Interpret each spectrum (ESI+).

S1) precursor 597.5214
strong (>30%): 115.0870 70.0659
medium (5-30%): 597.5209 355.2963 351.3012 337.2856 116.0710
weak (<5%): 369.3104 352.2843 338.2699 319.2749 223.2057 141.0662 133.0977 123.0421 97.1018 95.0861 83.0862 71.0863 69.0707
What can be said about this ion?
C35H69N2O5+; most likely C35H68N2O5 as [M+H]+. No structure assigned. (p = 0.99). Retention 382 s.
Ranked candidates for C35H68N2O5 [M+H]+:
CCCCCCCCCCCCC(CC(=O)NC(CCCN)C(=O)O)OC(=O)CCCCCCCCCCCC(C)C (in silico) (0.10)
CC(C)CCCCCCCCCCCC(=O)OC(CCCCCCCCCC(C)C)CC(=O)NC(CCCN)C(=O)O (in silico) (0.05)
CCCCCCCCCCCCCCC(=O)OC(CCCCCCC)CCCCCCC(=O)NC(CCCN)C(=O)O (0.03)
5-amino-2-(9-undecanoyloxynonadecanoylamino)pentanoic acid, CCCCCCCCCCC(=O)OC(CCCCCCCCCC)CCCCCCCC(=O)NC(CCCN)C(=O)O (0.03)
other (0.79)
Peaks:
597.5209 C35H69N2O5+ (precursor)
369.3104 C21H41N2O3+
355.2963 C20H39N2O3+
351.3012 C21H39N2O2+
337.2856 C20H37N2O2+
116.0710 C5H10NO2+
115.0870 C5H11N2O+
70.0659 C4H8N+

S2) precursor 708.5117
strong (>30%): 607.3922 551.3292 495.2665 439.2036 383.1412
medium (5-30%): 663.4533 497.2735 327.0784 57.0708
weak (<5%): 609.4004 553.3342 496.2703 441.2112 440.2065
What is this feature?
Mass differences fit C2H7N to 663.4533. Ranked ion formulas (unconfirmed): C44H71NO4P+ 0.14. Retention 387 s.

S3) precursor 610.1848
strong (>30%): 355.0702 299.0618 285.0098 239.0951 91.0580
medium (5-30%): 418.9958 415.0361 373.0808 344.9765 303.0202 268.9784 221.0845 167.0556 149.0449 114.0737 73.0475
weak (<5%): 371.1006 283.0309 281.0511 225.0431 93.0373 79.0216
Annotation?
Reads as siloxane background ion. (p = 0.95). Retention 385 s.

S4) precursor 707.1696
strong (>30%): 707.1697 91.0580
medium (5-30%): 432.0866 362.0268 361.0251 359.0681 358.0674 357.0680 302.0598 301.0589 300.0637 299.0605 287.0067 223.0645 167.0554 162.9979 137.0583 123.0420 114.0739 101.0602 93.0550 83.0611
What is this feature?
Low-mass fragments fit 101.0602 C5H9O2+, 93.0550 C3H9O3+, 83.0611 C4H7N2+. Retention 348 s.

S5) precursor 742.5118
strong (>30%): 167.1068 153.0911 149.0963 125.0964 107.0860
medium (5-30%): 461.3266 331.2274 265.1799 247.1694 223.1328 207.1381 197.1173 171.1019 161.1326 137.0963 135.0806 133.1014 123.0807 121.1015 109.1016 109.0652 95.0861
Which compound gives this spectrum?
Tentatively Nigericin, COC1CC(CC2CCC(C)C(C(C)C(=O)O)O2)OC2(OC(C)(C3CCC(C)(C4OC(C5OC(O)(CO)C(C)CC5C)CC4C)O3)CC2C)C1C (C40H68O11, [M+NH4]+). (p = 0.52). Retention 349 s.
Ranked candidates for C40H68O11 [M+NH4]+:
Nigericin, COC1CC(CC2CCC(C)C(C(C)C(=O)O)O2)OC2(OC(C)(C3CCC(C)(C4OC(C5OC(O)(CO)C(C)CC5C)CC4C)O3)CC2C)C1C (0.52)
Abierixin, COC1CC(CC(O)CCC(C)C=C(C)C(=O)O)OC2(OC(C)(C3CCC(C)(C4OC(C5OC(O)(CO)C(C)CC5C)CC4C)O3)CC2C)C1C (0.12)
CC1CC(C)C(O)(CO)OC1C1CC(C)C(C2(C)CCC(C3(C)CC(C)C4(OC(CC5CCC(C)C(C(C)C(=O)O)O5)CC(CO)C4C)O3)O2)O1 (0.04)
other (0.32)
Peaks:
461.3266 C28H45O5+
331.2274 C21H31O3+
265.1799 C16H25O3+
247.1694 C16H23O2+
223.1328 C13H19O3+
207.1381 C13H19O2+
197.1173 C11H17O3+
171.1019 C9H15O3+
167.1068 C10H15O2+
161.1326 C12H17+
153.0911 C9H13O2+
149.0963 C10H13O+
137.0963 C9H13O+
135.0806 C9H11O+
133.1014 C10H13+
125.0964 C8H13O+
123.0807 C8H11O+
121.1015 C9H13+
109.1016 C8H13+
109.0652 C7H9O+
107.0860 C8H11+
95.0861 C7H11+

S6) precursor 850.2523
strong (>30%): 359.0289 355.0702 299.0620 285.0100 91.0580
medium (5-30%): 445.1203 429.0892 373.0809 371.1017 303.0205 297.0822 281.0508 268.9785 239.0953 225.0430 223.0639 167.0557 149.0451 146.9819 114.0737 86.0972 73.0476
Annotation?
Reads as siloxane background ion. (p = 0.95). Retention 363 s.

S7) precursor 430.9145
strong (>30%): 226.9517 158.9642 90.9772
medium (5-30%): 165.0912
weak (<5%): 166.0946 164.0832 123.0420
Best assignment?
Likely salt cluster ion: C6H6O12Na7+. (p = 0.84). Retention 383 s.

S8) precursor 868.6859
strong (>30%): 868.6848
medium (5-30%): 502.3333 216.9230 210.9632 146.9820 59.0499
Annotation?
Ion formula C48H95NNaO10+; adduct and structure open. This ion alone may not settle the call. Retention 369 s.

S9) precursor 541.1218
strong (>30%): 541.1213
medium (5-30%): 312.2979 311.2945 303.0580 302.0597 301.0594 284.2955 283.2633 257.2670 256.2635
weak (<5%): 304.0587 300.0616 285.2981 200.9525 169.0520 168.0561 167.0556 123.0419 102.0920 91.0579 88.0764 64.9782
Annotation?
Low-mass fragments fit 168.0561 C10H6N3+, 102.0920 C5H12NO+, 88.0764 C4H10NO+. Retention 371 s.

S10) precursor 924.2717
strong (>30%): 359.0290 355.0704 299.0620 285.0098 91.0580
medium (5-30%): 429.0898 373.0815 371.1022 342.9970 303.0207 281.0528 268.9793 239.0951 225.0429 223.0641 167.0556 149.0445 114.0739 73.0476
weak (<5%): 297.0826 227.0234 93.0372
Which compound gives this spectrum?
Reads as siloxane background ion. (p = 0.95). Retention 375 s.

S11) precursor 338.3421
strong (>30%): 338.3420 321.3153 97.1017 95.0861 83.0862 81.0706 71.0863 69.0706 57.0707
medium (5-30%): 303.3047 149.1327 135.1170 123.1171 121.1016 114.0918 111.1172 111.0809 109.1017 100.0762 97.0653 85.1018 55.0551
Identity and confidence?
C22H44NO+; most likely C22H43NO as [M+H]+. No structure assigned. Likely class: Fatty Acyls. (p = 0.95). Retention 393 s.
Peaks:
338.3420 C22H44NO+ (precursor)
321.3153 C22H41O+ (NH3 lost)
303.3047 C22H39+ (H2O + NH3 lost)
149.1327 C11H17+ (C11H27NO lost)
135.1170 C10H15+
123.1171 C9H15+
121.1016 C9H13+
114.0918 C6H12NO+
111.1172 C8H15+
111.0809 C7H11O+
109.1017 C8H13+
100.0762 C5H10NO+
97.1017 C7H13+
97.0653 C6H9O+
95.0861 C7H11+
85.1018 C6H13+
83.0862 C6H11+
81.0706 C6H9+
71.0863 C5H11+
69.0706 C5H9+
57.0707 C4H9+
55.0551 C4H7+

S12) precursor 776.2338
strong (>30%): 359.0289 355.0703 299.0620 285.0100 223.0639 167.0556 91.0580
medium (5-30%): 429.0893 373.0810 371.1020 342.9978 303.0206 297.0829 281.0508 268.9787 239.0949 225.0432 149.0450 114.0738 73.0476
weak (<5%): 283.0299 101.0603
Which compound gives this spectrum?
Reads as siloxane background ion. (p = 0.95). Retention 354 s.

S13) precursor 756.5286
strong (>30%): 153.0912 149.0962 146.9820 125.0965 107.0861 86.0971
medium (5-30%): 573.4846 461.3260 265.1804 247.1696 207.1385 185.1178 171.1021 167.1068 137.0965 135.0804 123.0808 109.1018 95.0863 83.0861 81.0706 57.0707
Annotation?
Ion formula C41H74NO11+; adduct and structure open. This scan alone may not settle the call. (p = 0.91). Retention 347 s.
Peaks:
461.3260 C28H45O5+
265.1804 C16H25O3+
247.1696 C16H23O2+
207.1385 C13H19O2+
185.1178 C10H17O3+
171.1021 C9H15O3+
167.1068 C10H15O2+
153.0912 C9H13O2+
149.0962 C10H13O+
137.0965 C9H13O+
135.0804 C9H11O+
125.0965 C8H13O+
123.0808 C8H11O+
109.1018 C8H13+
107.0861 C8H11+
95.0863 C7H11+
83.0861 C6H11+
81.0706 C6H9+
57.0707 C4H9+

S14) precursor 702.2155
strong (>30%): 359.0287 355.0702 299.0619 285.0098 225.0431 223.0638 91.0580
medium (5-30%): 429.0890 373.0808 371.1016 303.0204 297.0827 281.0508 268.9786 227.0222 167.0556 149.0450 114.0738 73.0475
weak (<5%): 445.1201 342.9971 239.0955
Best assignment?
Reads as siloxane background ion. (p = 0.95). Retention 347 s.

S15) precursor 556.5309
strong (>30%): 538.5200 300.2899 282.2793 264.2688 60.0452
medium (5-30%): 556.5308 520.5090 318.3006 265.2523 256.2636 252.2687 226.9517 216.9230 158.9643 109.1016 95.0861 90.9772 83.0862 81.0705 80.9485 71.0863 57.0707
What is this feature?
Tentatively the lipid Cer 34:0;O3 (C34H69NO4, [M+H]+). (p = 0.69). Retention 396 s.
Peaks:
556.5308 C34H70NO4+ (precursor)
538.5200 C34H68NO3+ (H2O lost)
520.5090 C34H66NO2+ (2 H2O lost)
318.3006 C18H40NO3+
300.2899 C18H38NO2+
282.2793 C18H36NO+
265.2523 C18H33O+
264.2688 C18H34N+
256.2636 C16H34NO+
252.2687 C17H34N+
109.1016 C8H13+
95.0861 C7H11+
83.0862 C6H11+
81.0705 C6H9+
71.0863 C5H11+
60.0452 C2H6NO+
57.0707 C4H9+

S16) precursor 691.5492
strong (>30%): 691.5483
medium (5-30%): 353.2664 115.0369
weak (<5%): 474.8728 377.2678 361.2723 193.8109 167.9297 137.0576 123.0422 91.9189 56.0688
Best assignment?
Best ion formula, uncertain: C40H76NaO7+. (p = 0.55). Retention 392 s.
Peaks:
691.5483 C40H76NaO7+ (precursor)
377.2678 C21H38NaO4+
361.2723 C21H38NaO3+
353.2664 C19H38NaO4+
137.0576 C6H10NaO2+
123.0422 C5H8NaO2+
115.0369 C3H8NaO3+

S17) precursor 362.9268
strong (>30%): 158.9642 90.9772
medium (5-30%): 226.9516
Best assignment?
Likely salt cluster ion: C5H5O10Na6+. (p = 0.94). Retention 384 s.

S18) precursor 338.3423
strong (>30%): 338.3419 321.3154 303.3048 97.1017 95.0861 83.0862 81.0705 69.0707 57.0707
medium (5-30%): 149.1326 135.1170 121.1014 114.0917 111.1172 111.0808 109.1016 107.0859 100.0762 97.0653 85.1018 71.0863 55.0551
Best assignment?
C22H44NO+; most likely C22H43NO as [M+H]+. No structure assigned. Likely class: Fatty Acyls. (p = 0.95). Retention 367 s.
Peaks:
338.3419 C22H44NO+ (precursor)
321.3154 C22H41O+ (NH3 lost)
303.3048 C22H39+ (H2O + NH3 lost)
149.1326 C11H17+ (C11H27NO lost)
135.1170 C10H15+
121.1014 C9H13+
114.0917 C6H12NO+
111.1172 C8H15+
111.0808 C7H11O+
109.1016 C8H13+
107.0859 C8H11+
100.0762 C5H10NO+
97.1017 C7H13+
97.0653 C6H9O+
95.0861 C7H11+
85.1018 C6H13+
83.0862 C6H11+
81.0705 C6H9+
71.0863 C5H11+
69.0707 C5H9+
57.0707 C4H9+
55.0551 C4H7+

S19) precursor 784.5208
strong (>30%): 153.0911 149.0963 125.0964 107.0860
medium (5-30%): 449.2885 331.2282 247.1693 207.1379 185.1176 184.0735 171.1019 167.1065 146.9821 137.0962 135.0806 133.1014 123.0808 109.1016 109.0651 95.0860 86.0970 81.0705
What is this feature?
Tentatively COC1CC(CC2CCC(C)C(C(C)C(=O)O)O2)OC2(OC(C)(C3CCC(C)(C4OC(C5OC(O)(COC(C)=O)C(C)CC5C)CC4C)O3)CC2C)C1C or a related isomer (C42H70O12, [M+NH4]+). (p = 0.52). Retention 358 s.
Ranked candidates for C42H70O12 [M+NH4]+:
COC1CC(CC2CCC(C)C(C(C)C(=O)O)O2)OC2(OC(C)(C3CCC(C)(C4OC(C5OC(O)(COC(C)=O)C(C)CC5C)CC4C)O3)CC2C)C1C (0.39)
other (0.61)
Peaks:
331.2282 C21H31O3+
247.1693 C16H23O2+
207.1379 C13H19O2+
185.1176 C10H17O3+
184.0735 C9H12O4+•
171.1019 C9H15O3+
167.1065 C10H15O2+
153.0911 C9H13O2+
149.0963 C10H13O+
137.0962 C9H13O+
135.0806 C9H11O+
133.1014 C10H13+
125.0964 C8H13O+
123.0808 C8H11O+
109.1016 C8H13+
109.0651 C7H9O+
107.0860 C8H11+
95.0860 C7H11+
81.0705 C6H9+

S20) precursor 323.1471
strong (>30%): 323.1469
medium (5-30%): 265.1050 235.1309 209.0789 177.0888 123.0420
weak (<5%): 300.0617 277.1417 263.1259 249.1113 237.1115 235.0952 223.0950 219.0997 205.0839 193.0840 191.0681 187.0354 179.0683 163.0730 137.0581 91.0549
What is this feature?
C15H24NaO6+; most likely C15H24O6 as [M+Na]+. No structure assigned. (p = 0.88). Retention 367 s.
Peaks:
323.1469 C15H24NaO6+ (precursor)
277.1417 C14H22NaO4+ (CH2O2 lost)
265.1050 C12H18NaO5+ (C3H6O lost)
263.1259 C13H20NaO4+ (C2H4O2 lost)
249.1113 C12H18NaO4+ (C3H6O2 lost)
235.1309 C12H20NaO3+ (C3H4O3 lost)
235.0952 C11H16NaO4+ (C4H8O2 lost)
223.0950 C10H16NaO4+ (C5H8O2 lost)
219.0997 C11H16NaO3+ (C4H8O3 lost)
209.0789 C9H14NaO4+ (C6H10O2 lost)
205.0839 C10H14NaO3+ (C5H10O3 lost)
193.0840 C9H14NaO3+ (C6H10O3 lost)
191.0681 C9H12NaO3+ (C6H12O3 lost)
179.0683 C8H12NaO3+ (C7H12O3 lost)
177.0888 C9H14NaO2+ (C6H10O4 lost)
163.0730 C8H12NaO2+ (C7H12O4 lost)
137.0581 C6H10NaO2+ (C9H14O4 lost)
123.0420 C5H8NaO2+
91.0549 C7H7+

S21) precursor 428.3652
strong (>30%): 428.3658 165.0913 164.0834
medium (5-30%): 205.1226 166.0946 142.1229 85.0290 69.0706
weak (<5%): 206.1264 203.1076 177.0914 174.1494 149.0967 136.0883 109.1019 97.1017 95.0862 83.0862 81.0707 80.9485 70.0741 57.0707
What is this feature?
Low-mass fragments fit 142.1229 C8H16NO+, 85.0290 C4H5O2+, 69.0706 C5H9+. Retention 346 s.

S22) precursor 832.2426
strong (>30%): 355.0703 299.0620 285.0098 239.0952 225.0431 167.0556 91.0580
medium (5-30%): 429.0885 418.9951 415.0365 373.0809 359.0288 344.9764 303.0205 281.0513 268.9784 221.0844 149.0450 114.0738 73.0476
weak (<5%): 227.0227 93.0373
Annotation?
Reads as siloxane background ion. (p = 0.95). Retention 357 s.

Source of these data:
Source: Mus musculus
Acquired on: Q Exactive
Dose: 0.3 uM
Material: feces
Genotype: ApoE knockout
Treatment: spike-in Phe-DCA
Data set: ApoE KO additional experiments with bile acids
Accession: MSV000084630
